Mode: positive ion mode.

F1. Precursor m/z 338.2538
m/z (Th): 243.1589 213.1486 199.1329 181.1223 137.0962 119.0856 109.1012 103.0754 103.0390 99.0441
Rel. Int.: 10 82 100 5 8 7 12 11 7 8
Likely formula C16H32O6 ([M+NH4]+, ion C16H36NO6+). Much of the strong signal is not assigned to this ion. Observed at 9.4 min.

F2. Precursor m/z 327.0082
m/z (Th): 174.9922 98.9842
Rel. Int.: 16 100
Tentative composition C9H19Cl3O4P+. (p = 0.80). Observed at 9.4 min.
Ranked candidates for C9H18Cl3O4P [M+H]+: 0.39 Tris(2-chloropropyl) phosphate, CC(Cl)COP(=O)(OCC(C)Cl)OCC(C)Cl | 0.17 Tris(1-chloro-2-propyl)phosphate, CC(CCl)OP(=O)(OC(C)CCl)OC(C)CCl | 0.06 bis(1-chloropropan-2-yl) 2-chloropropyl phosphate, CC(Cl)COP(=O)(OC(C)CCl)OC(C)CCl | 0.04 1-chloropropan-2-yl bis(2-chloropropyl) phosphate, CC(Cl)COP(=O)(OCC(C)Cl)OC(C)CCl | 0.04 Tris(3-chloropropyl) phosphate, O=P(OCCCCl)(OCCCCl)OCCCCl | 0.30 not listed

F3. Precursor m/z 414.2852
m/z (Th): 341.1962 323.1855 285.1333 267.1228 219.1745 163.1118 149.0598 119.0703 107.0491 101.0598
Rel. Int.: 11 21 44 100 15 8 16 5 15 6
Ion formula C22H40NO6+; adduct and structure open. Much of the strong signal is not assigned to this ion. Observed at 9.4 min.

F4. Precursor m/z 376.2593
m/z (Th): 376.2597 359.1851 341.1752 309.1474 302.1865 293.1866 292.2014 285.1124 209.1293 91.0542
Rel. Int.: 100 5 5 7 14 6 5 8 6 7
[M+H]+ of C21H33N3O3; a weak lead is CC(C)(C)C(=O)Nc1cc(NC(=O)C(C)(C)C)cc(NC(=O)C(C)(C)C)c1 or something close to it. Likely class: Benzene and substituted derivatives. (p = 0.50). Observed at 9.5 min.
Ranked candidates for C21H33N3O3 [M+H]+: 0.26 CC(C)(C)C(=O)Nc1cc(NC(=O)C(C)(C)C)cc(NC(=O)C(C)(C)C)c1 | 0.74 not listed
Peak assignments: 376.2597: precursor | 302.1865: C17H24N3O2+ loss of C4H10O | 293.1866: C16H25N2O3+ loss of C5H9N | 292.2014: C16H26N3O2+ loss of C5H8O | 209.1293: C11H17N2O2+ | 91.0542: C7H7+

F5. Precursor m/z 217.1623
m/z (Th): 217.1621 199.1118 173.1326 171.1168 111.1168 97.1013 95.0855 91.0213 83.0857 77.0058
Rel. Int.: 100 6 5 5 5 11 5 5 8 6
Likely formula C12H24OS ([M+H]+, ion C12H25OS+). (p = 0.89). Observed at 9.6 min.
Peak assignments: 217.1621: precursor | 111.1168: C8H15+ | 97.1013: C7H13+ | 95.0855: C7H11+ | 91.0213: C3H7OS+ | 83.0857: C6H11+ | 77.0058: C2H5OS+

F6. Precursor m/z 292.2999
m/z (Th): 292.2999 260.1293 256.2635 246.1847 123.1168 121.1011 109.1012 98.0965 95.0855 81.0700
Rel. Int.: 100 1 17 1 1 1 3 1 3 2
Ion formula C20H38N+; adduct and structure open. This scan alone may not settle the call. Observed at 9.6 min.

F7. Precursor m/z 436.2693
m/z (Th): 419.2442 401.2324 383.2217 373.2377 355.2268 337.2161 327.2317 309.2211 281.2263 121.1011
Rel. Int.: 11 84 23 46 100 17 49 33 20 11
[M+NH4]+ of C24H34O6; a weak lead is CC(C)C1=CC23CCC4C(C)(C(=O)O)CCCC4(C)C2CC1C(C(=O)O)C3C(=O)O or something close to it. (p = 0.51). Observed at 9.6 min.
Ranked candidates for C24H34O6 [M+NH4]+: 0.36 CC(C)C1=CC23CCC4C(C)(C(=O)O)CCCC4(C)C2CC1C(C(=O)O)C3C(=O)O | 0.06 CC(C)C1=CC23CCC4C(C)(C(=O)O)CCCC4(C)C2CC1C(OC=O)C3C(=O)O | 0.04 CC(C)C12C=C3C(CC4C(C)(C(=O)O)CCCC4(C)C3CC1)C(C(=O)O)C2C(=O)O | 0.54 not listed
Peak assignments: 419.2442: C24H35O6+ loss of NH3 | 401.2324: C24H33O5+ loss of H2O + NH3 | 383.2217: C24H31O4+ loss of 2 H2O + NH3 | 373.2377: C23H33O4+ loss of CH5NO2 | 355.2268: C23H31O3+ loss of CH7NO3 | 337.2161: C23H29O2+ loss of CH9NO4 | 327.2317: C22H31O2+ | 309.2211: C22H29O+ | 281.2263: C21H29+ | 121.1011: C9H13+

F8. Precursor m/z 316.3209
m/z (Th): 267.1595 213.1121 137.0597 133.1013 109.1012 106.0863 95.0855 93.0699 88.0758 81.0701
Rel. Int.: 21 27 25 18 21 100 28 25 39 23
Likely formula C19H41NO2 ([M+H]+, ion C19H42NO2+). This scan alone may not settle the call. (p = 0.72). Observed at 9.6 min.
Ranked candidates: 0.17 FA 19:0, CCCCCCCCCCCCCCCCCCC(=O)O as [M+NH4]+ | 0.10 Methyl stearate, CCCCCCCCCCCCCCCCCC(=O)OC as [M+NH4]+ | 0.08 2-[2-hydroxyethyl(pentadecyl)amino]ethanol, CCCCCCCCCCCCCCCN(CCO)CCO as [M+H]+ | 0.65 not listed
Peak assignments: 109.1012: C8H13+ | 106.0863: C4H12NO2+ | 95.0855: C7H11+ | 93.0699: C7H9+ | 88.0758: C4H10NO+ | 81.0701: C6H9+

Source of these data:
Source given for the study: environmental samples
Instrument: Q Exactive
Study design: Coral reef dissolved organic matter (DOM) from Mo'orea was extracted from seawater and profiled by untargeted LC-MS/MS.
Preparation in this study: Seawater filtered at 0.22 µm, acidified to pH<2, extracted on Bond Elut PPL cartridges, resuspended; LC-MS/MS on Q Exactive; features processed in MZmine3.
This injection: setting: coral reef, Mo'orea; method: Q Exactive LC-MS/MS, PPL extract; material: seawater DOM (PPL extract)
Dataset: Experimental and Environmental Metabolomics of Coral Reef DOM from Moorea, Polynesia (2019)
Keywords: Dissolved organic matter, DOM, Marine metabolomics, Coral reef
